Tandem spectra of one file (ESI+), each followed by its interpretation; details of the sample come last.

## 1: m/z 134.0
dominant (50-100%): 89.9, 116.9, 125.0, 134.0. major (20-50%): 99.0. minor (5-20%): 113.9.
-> Reads as inorganic or metal-containing ion. Estimated probability 0.65. Retention time: 63 s.

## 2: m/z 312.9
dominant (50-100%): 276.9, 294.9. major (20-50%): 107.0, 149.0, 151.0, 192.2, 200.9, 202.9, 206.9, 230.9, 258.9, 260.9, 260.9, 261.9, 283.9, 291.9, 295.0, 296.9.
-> Reads as inorganic or metal-containing ion. Estimated probability 0.65. Retention time: 75 s.

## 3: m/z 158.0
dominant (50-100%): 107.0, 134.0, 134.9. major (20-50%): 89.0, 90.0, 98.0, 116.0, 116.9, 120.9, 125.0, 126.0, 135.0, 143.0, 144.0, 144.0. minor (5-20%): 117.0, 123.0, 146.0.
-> Reads as inorganic or metal-containing ion. Estimated probability 0.65. Retention time: 80 s.

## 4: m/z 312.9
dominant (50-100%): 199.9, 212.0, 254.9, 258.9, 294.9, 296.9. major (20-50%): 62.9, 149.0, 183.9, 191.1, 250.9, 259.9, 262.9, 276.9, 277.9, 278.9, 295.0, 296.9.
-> Reads as inorganic or metal-containing ion. Estimated probability 0.65. Retention time: 86 s.

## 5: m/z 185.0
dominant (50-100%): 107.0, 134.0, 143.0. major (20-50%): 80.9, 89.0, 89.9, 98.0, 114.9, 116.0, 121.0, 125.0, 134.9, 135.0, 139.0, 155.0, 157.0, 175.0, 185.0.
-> Reads as inorganic or metal-containing ion. Estimated probability 0.65. Retention time: 101 s.

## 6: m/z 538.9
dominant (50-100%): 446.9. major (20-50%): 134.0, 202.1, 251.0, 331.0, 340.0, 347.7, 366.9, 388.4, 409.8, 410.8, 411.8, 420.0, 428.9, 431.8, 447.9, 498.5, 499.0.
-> Reads as inorganic or metal-containing ion. Estimated probability 0.65. Retention time: 113 s.

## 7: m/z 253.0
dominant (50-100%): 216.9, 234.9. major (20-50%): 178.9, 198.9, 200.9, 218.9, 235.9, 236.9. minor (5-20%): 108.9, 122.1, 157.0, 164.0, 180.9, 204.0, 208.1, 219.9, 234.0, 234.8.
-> Reads as inorganic or metal-containing ion. Estimated probability 0.65. Retention time: 116 s.

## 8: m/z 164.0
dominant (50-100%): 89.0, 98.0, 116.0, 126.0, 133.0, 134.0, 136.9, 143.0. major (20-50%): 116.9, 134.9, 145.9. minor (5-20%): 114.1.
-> Reads as inorganic or metal-containing ion. Estimated probability 0.65. Retention time: 117 s.

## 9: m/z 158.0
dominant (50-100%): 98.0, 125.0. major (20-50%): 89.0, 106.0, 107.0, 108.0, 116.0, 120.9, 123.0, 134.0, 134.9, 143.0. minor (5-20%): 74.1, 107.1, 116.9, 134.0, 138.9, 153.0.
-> Reads as inorganic or metal-containing ion. Estimated probability 0.65. Retention time: 127 s.

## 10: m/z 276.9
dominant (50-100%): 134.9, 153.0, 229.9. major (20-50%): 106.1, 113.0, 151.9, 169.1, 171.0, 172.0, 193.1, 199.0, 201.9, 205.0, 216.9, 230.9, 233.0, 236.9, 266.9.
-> Reads as inorganic or metal-containing ion. Estimated probability 0.65. Retention time: 147 s.

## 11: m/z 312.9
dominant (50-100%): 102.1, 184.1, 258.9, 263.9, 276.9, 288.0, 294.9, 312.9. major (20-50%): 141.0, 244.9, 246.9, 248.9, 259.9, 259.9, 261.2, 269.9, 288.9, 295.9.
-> Reads as inorganic or metal-containing ion. Estimated probability 0.65. Retention time: 154 s.

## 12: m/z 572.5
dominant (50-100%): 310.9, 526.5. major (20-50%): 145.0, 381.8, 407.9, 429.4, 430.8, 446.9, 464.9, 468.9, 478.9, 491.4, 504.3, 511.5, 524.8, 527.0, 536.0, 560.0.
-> Reads as inorganic or metal-containing ion. Estimated probability 0.65. Retention time: 162 s.

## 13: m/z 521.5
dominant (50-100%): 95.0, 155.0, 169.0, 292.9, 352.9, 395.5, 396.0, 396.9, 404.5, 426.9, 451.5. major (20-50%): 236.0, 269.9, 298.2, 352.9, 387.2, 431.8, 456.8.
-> Reads as inorganic or metal-containing ion. Estimated probability 0.65. Retention time: 162 s.

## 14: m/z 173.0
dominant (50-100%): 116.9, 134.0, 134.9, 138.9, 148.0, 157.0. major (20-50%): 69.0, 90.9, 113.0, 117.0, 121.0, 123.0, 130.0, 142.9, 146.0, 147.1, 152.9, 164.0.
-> Reads as inorganic or metal-containing ion. Estimated probability 0.65. Retention time: 172 s.

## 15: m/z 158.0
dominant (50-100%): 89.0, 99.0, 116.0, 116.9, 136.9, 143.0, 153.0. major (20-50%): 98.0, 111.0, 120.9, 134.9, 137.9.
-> Reads as inorganic or metal-containing ion. Estimated probability 0.65. Retention time: 212 s.

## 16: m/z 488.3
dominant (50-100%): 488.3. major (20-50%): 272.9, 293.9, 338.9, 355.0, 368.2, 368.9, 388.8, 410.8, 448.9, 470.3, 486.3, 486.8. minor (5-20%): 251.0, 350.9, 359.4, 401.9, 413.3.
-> Tentative composition C26H43NNaO6+. Another ion of the same compound would help confirm this. Retention time: 243 s.

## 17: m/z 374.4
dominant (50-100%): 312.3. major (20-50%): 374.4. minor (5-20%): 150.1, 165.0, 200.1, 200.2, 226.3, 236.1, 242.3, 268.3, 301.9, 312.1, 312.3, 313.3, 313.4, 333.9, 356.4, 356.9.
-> Tentative composition C22H48NO3+. Estimated probability 0.57. Retention time: 328 s.

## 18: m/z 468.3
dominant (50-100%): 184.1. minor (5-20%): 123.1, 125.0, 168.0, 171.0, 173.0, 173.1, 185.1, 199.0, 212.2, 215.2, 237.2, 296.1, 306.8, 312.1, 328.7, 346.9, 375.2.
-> Tentative composition C22H47NO7P+. A better scan would help confirm this. Estimated probability 0.80. Retention time: 331 s.

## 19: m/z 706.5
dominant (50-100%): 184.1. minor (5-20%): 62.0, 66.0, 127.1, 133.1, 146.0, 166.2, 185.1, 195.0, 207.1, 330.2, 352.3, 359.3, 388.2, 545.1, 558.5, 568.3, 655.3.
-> Likely the lipid PC 30:0 (C38H76NO8P, [M+H]+). Estimated probability 0.74. Retention time: 441 s.

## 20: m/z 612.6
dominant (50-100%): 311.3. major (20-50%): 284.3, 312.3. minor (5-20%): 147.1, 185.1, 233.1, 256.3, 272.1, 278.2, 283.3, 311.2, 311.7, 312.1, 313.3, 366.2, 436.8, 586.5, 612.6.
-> Tentative composition C38H78NO4+. Estimated probability 0.66. Retention time: 489 s.
Ranked candidates for C38H74O4 [M+NH4]+: 50% Glycol distearate, CCCCCCCCCCCCCCCCCC(=O)OCCOC(=O)CCCCCCCCCCCCCCCCC; 50% none of these

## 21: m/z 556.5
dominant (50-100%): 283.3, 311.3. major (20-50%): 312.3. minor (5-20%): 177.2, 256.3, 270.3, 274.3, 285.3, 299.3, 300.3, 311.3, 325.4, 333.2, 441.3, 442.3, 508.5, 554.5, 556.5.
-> Tentative composition C34H70NO4+. Estimated probability 0.59. Retention time: 561 s.

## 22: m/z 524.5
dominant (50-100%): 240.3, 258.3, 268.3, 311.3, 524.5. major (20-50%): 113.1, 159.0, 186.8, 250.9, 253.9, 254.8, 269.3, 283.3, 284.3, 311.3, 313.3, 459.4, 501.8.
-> Tentative composition C34H70NO2+. A better scan would help confirm this. Retention time: 583 s.

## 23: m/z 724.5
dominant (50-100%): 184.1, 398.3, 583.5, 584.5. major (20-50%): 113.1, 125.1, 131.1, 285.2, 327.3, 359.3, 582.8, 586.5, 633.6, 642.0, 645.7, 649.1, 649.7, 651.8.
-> Tentative composition C41H75NO7P+. A better scan would help confirm this. Retention time: 804 s.

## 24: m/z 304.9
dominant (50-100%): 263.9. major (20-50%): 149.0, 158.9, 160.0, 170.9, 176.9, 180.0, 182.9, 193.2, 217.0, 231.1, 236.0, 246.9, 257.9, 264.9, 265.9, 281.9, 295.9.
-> Reads as inorganic or metal-containing ion. Estimated probability 0.65. Retention time: 810 s.

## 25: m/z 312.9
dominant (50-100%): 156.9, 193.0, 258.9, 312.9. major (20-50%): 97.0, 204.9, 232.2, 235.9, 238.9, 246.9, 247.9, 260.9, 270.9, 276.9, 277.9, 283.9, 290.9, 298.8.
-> Reads as inorganic or metal-containing ion. Estimated probability 0.65. Retention time: 810 s.

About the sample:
Source given for the study: Bryozoan and Tunicates
Instrument: maXis
Study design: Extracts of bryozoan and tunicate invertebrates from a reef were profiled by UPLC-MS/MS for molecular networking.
Preparation in this study: Invertebrate extracts analysed by UPLC-MS/MS on a maXis instrument.
Method: UPLC-MS/MS, maXis
Material: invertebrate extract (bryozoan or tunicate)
Data set: Moorea Reef Invertebrate Interactions UPLC MS/MS
Keywords: SILAC, Yeast
